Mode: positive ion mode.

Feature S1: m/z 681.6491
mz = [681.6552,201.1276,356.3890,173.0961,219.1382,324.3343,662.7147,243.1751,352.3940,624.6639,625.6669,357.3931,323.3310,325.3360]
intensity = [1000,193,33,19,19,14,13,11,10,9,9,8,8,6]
Ranked ion formulas (unconfirmed): C42H85N2O4+ 0.54; C47H85O2+ 0.19. Assuming C42H85N2O4+: fragments: 356.3890 C23H50NO+, 352.3940 C24H50N+, 323.3310 C22H43O+, 243.1751 C17H23O+, 219.1382 C14H19O2+, 201.1276 C14H17O+, 173.0961 C12H13O+. Retention 69.2 min.

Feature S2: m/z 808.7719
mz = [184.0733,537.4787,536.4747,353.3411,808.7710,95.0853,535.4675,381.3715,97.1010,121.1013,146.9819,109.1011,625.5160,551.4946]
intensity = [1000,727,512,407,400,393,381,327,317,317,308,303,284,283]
Small ions: 121.1013 C9H13+, 109.1011 C8H13+, 97.1010 C7H13+, 95.0853 C7H11+. Retention 69.4 min.

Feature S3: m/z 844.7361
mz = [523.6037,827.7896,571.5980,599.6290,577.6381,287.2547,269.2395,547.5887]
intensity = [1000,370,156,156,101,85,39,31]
Ion formula probably C53H98NO6+. Retention 69.5 min.

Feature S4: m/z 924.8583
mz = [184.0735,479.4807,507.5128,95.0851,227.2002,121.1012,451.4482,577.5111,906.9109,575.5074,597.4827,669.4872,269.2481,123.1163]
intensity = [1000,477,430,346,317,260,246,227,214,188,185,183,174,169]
Small ions: 123.1163 C9H15+, 121.1012 C9H13+, 95.0851 C7H11+. Retention 69.6 min.

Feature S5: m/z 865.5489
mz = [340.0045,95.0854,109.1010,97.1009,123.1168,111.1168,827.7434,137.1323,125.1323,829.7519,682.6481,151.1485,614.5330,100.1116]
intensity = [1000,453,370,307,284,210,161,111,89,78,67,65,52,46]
Small ions: 151.1485 C11H19+, 137.1323 C10H17+, 125.1323 C9H17+, 123.1168 C9H15+, 111.1168 C8H15+, 109.1010 C8H13+, 97.1009 C7H13+, 95.0854 C7H11+. Retention 69.6 min.

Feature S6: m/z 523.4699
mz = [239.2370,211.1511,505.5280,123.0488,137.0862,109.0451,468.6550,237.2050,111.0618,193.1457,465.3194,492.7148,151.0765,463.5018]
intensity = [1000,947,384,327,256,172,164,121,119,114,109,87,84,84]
The ion is C33H63O4+. A better scan would help confirm this. Retention 69.6 min.

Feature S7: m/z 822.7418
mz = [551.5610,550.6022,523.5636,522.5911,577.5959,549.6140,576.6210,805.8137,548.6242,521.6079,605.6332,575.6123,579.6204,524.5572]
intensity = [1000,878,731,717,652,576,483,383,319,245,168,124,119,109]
Ion formula probably C51H98NO6+. The selected precursor is its M+2 isotope peak. Retention 69.7 min.

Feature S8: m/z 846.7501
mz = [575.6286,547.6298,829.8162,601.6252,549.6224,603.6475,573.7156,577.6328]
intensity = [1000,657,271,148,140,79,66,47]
Ion formula probably C53H100NO6+. Retention 69.7 min.

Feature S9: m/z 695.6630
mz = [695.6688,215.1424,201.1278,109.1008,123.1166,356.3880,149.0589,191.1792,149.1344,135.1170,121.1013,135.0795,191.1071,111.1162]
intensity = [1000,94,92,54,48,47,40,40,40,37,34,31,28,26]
Ion formula probably C43H87N2O4+. This ion alone may not settle the call. Retention 69.7 min.
Assigned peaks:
109.1008 = C8H13+
111.1162 = C8H15+
121.1013 = C9H13+
123.1166 = C9H15+
135.0795 = C9H11O+
135.1170 = C10H15+
149.0589 = C9H9O2+
191.1071 = C12H15O2+
191.1792 = C14H23+
201.1278 = C14H17O+
215.1424 = C15H19O+
356.3880 = C23H50NO+
695.6688 = C43H87N2O4+ precursor

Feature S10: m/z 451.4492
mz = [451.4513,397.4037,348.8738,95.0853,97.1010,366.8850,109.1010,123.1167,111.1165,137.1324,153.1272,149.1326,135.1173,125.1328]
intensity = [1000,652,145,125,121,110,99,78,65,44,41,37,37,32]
Ranked ion formulas (unconfirmed): C30H59O2+ 0.71. Assuming C30H59O2+: peaks explained: 397.4037 C26H53O2+, 153.1272 C10H17O+, 149.1326 C11H17+, 137.1324 C10H17+, 135.1173 C10H15+, 125.1328 C9H17+, 123.1167 C9H15+, 111.1165 C8H15+, 109.1010 C8H13+, 97.1010 C7H13+, 95.0853 C7H11+. Retention 69.8 min.

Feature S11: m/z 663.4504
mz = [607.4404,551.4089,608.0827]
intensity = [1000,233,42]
The ion is C42H64O4P+. A better scan would help confirm this. Much of the strong signal is not assigned to this ion. Retention 69.9 min.

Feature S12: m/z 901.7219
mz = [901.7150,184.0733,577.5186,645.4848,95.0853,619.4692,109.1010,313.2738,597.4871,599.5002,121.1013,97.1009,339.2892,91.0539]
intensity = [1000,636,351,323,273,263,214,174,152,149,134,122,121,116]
Small ions: 121.1013 C9H13+, 109.1010 C8H13+, 97.1009 C7H13+, 95.0853 C7H11+, 91.0539 C7H7+. Retention 69.9 min.

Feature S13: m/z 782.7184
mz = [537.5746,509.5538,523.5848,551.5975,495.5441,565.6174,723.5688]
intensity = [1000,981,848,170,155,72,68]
Ion formula probably C48H96NO6+. Retention 70.0 min.

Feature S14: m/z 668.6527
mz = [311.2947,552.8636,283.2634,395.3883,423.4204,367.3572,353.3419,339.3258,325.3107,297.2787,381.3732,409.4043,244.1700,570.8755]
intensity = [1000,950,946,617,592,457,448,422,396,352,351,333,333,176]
Likely formula C42H82O4 ([M+NH4]+, ion C42H86NO4+). Retention 70.0 min.
Assigned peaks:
283.2634 = C18H35O2+
297.2787 = C19H37O2+
311.2947 = C20H39O2+
325.3107 = C21H41O2+
339.3258 = C22H43O2+
353.3419 = C23H45O2+
367.3572 = C24H47O2+
381.3732 = C25H49O2+
395.3883 = C26H51O2+
409.4043 = C27H53O2+
423.4204 = C28H55O2+

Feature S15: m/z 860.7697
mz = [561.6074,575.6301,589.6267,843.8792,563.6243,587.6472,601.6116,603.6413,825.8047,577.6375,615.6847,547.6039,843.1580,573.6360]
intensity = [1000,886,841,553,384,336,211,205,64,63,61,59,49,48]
The ion is C54H102NO6+. A better scan would help confirm this. Retention 70.2 min.

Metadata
Sample origin: Homo sapiens
Instrument: LTQ Orbitrap Velos
This injection: time: 18 hours; treatment: MERS-CoV expressing RFP infection; material: Calu-3 2B4 cells; method: lipidomics, positive mode
Project: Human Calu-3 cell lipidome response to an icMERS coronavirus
